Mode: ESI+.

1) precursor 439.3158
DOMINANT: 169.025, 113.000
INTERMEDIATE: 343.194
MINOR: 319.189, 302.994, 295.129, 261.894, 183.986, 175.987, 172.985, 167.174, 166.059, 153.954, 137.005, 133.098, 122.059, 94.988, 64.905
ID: Ion formula probably C22H48O6P+. RT = 10.8 min.
Peaks: m/z 94.988 CH4O3P+ | m/z 113.000 CH6O4P+ | m/z 169.025 C4H10O5P+
Candidates for C22H47O6P [M+H]+, with the chance of each: mLPA(O-18:0), CCCCCCCCCCCCCCCCCCOCC(O)COP(=O)(O)OC: 0.32 | CCCCCCCCCCCCCCCCOCC(COCC)OP(=O)(O)OC: 0.05 | something else: 0.63

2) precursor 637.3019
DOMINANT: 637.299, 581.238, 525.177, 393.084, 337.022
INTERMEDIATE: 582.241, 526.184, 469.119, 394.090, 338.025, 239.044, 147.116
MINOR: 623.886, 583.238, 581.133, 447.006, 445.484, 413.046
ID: Ion formula probably C33H51O8P2+. RT = 11.7 min.
Peaks: m/z 147.116 C11H15+ | m/z 393.084 C15H23O8P2+ | m/z 469.119 C21H27O8P2+ | m/z 525.177 C25H35O8P2+ | m/z 581.238 C29H43O8P2+ loss of C4H8 | m/z 637.299 precursor
Candidates for C33H50O8P2 [M+H]+, with the chance of each: CC(C)(C)c1ccc(OP2(=O)OCC3(CO2)COP(=O)(Oc2ccc(C(C)(C)C)cc2C(C)(C)C)OC3)c(C(C)(C)C)c1: 0.47 | something else: 0.53

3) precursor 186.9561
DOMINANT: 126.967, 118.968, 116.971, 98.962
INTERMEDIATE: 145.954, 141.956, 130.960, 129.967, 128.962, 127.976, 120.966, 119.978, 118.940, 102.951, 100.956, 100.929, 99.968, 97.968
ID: Reads as inorganic or metal-containing ion. RT = 16.5 min

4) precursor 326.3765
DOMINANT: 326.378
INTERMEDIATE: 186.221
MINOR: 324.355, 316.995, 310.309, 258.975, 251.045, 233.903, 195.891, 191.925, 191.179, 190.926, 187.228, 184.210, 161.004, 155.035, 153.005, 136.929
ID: [M]+ of C22H48N; a weak lead is Didecyl-dimethylammonium, CCCCCCCCCC[N+](C)(C)CCCCCCCCCC or something close to it. RT = 10.1 min

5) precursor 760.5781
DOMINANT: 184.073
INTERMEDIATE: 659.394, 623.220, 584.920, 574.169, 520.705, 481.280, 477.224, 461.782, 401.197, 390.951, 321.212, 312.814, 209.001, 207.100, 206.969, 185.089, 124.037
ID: Tentatively the lipid PC 34:1 (C42H82NO8P, [M+H]+). RT = 12.0 min.
Peaks: m/z 184.073 C5H15NO4P+ | m/z 206.969 C5H4O7P+ | m/z 207.100 C12H15O3+ | m/z 209.001 C9H6O4P+

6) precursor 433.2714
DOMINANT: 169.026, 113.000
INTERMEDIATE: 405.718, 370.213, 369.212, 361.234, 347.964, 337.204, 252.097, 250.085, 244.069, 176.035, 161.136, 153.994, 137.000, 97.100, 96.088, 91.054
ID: Ion formula probably C22H42O6P+. A better scan would help confirm this. RT = 11.1 min

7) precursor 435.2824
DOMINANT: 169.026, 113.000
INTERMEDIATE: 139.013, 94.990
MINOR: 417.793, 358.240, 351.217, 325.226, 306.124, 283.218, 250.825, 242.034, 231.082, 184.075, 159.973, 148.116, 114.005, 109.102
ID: Ion C22H44O6P+, likely [M+H]+ of C22H43O6P; structure open. A better scan would help confirm this. RT = 10.8 min.
Peaks: m/z 94.990 CH4O3P+ | m/z 109.102 C8H13+ | m/z 113.000 CH6O4P+ | m/z 169.026 C4H10O5P+
Candidates for C22H43O6P [M+H]+, with the chance of each: CCCCCCCCC=CCCCCCCC=COCC(O)COP(=O)(O)OC (in silico): 0.11 | something else: 0.89

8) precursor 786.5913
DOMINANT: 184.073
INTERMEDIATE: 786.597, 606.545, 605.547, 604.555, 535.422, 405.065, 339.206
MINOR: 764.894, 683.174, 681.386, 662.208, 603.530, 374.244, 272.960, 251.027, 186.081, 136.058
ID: Ion formula probably C44H85NO8P+. Likely class: Glycerophospholipids. A better scan would help confirm this. RT = 12.0 min.
Peaks: m/z 184.073 C5H15NO4P+ | m/z 339.206 C19H32O3P+ | m/z 605.547 C39H73O4+ | m/z 606.545 C38H72NO4+ | m/z 786.597 precursor

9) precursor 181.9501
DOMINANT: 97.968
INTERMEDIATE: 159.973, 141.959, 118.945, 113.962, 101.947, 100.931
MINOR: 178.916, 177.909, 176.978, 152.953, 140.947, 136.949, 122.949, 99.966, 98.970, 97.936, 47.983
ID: Reads as inorganic or metal-containing ion. RT = 16.9 min

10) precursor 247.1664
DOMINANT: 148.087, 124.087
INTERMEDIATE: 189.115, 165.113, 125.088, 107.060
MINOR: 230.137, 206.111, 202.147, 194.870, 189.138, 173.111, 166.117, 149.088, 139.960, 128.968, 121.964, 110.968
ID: Ion formula probably C12H19N6+. RT = 16.3 min.
Peaks: m/z 107.060 C6H7N2+ | m/z 124.087 C6H10N3+ | m/z 148.087 C8H10N3+ loss of C4H9N3 | m/z 165.113 C8H13N4+ loss of C4H6N2 | m/z 189.115 C10H13N4+ loss of C2H6N2

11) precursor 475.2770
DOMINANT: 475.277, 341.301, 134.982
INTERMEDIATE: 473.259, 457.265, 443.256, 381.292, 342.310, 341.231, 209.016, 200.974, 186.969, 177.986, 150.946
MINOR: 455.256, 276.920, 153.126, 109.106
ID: Ion formula probably C22H45NaO7P+. RT = 10.3 min

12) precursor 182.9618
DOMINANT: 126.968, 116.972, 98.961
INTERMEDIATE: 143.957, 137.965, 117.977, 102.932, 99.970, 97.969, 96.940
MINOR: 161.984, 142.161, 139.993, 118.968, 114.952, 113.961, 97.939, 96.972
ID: Reads as inorganic or metal-containing ion. RT = 16.3 min

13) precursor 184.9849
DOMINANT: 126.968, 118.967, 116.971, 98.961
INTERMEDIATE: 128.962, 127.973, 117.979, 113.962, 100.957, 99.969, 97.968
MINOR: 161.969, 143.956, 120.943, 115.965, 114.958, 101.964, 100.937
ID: Reads as inorganic or metal-containing ion. RT = 16.4 min

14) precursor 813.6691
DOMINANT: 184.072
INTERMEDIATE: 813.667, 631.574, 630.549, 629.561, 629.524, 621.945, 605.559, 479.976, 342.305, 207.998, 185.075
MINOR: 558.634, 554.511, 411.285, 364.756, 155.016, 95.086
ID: Low-mass fragments fit 95.086 C7H11+. No formula scored well. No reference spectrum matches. RT = 12.4 min

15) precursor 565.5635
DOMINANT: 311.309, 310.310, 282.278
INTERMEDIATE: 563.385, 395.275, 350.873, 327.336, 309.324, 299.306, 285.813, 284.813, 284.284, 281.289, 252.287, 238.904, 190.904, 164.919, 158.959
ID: Ion formula probably C36H73N2O2+. RT = 14.4 min.
Peaks: m/z 282.278 C18H36NO+ | m/z 299.306 C18H39N2O+ | m/z 309.324 C20H41N2+ | m/z 310.310 C20H40NO+ | m/z 327.336 C20H43N2O+
Candidates for C36H72N2O2 [M+H]+, with the chance of each: N-[2-(hexadecanoylamino)ethyl]octadecanamide, CCCCCCCCCCCCCCCCCC(=O)NCCNC(=O)CCCCCCCCCCCCCCC: 0.39 | N-[4-(hexadecanoylamino)butyl]hexadecanamide, CCCCCCCCCCCCCCCC(=O)NCCCCNC(=O)CCCCCCCCCCCCCCC: 0.06 | something else: 0.55

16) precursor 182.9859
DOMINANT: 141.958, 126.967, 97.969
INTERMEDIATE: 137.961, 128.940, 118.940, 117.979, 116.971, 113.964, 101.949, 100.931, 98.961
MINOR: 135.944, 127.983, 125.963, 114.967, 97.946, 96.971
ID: Reads as inorganic or metal-containing ion. A better scan would help confirm this. RT = 16.8 min

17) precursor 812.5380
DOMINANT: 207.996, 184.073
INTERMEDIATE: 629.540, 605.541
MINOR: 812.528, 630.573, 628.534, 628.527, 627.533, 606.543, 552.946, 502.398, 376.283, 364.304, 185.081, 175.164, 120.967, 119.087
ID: Likely the lipid PS 38:4 (C44H78NO10P, [M+H]+). RT = 13.1 min.
Peaks: m/z 119.087 C9H11+ | m/z 120.967 C2H2O4P+ | m/z 184.073 C5H15NO4P+ | m/z 185.081 C9H13O4+ | m/z 364.304 C19H42NO5+ | m/z 376.283 C23H38NO3+ | m/z 502.398 C28H57NO4P+ | m/z 606.543 C38H72NO4+ | m/z 627.533 C41H71O4+ | m/z 628.527 C40H70NO4+

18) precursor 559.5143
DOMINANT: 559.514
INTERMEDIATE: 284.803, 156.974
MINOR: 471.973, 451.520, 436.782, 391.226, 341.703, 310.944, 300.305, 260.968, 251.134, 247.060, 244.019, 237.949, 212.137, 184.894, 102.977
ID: Composition C34H68N2NaO2+; not identified further. This ion alone may not settle the call. RT = 13.9 min

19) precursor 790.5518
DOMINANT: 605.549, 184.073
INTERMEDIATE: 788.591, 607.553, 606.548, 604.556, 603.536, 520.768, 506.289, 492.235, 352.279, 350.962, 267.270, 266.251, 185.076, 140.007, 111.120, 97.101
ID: Ion formula probably C42H81NO10P+. RT = 12.1 min

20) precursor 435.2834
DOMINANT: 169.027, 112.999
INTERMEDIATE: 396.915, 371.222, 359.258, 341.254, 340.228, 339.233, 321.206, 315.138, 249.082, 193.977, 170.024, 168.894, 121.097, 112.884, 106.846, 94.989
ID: Ion formula probably C22H44O6P+. A better scan would help confirm this. RT = 11.6 min.
Peaks: m/z 94.989 CH4O3P+ | m/z 112.999 CH6O4P+

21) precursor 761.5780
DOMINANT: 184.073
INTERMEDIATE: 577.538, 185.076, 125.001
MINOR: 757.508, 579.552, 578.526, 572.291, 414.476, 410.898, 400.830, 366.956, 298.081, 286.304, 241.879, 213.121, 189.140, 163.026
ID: Ion formula probably C41H82N2O8P+. RT = 12.4 min.
Peaks: m/z 125.001 C2H6O4P+ | m/z 163.026 C4H8N2O3P+ | m/z 184.073 C5H15NO4P+ | m/z 577.538 C33H74N2O3P+

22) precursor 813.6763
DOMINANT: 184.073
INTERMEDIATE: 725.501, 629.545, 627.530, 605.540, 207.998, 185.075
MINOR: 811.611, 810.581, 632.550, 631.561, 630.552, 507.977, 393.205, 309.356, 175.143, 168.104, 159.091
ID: Likely the lipid SM 42:2;O2 (C47H93N2O6P, [M+H]+). A better scan would help confirm this. RT = 12.9 min.
Peaks: m/z 159.091 C10H11N2+ | m/z 175.143 C8H19N2O2+ | m/z 184.073 C5H15NO4P+

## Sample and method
Organism: Homo sapiens
MS platform: maXis
Study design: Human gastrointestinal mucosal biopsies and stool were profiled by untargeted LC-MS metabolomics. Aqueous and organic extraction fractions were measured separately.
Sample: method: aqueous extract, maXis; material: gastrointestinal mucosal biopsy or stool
Project: Human dataset
Keywords: Human, Gastrointestinal tract
Repository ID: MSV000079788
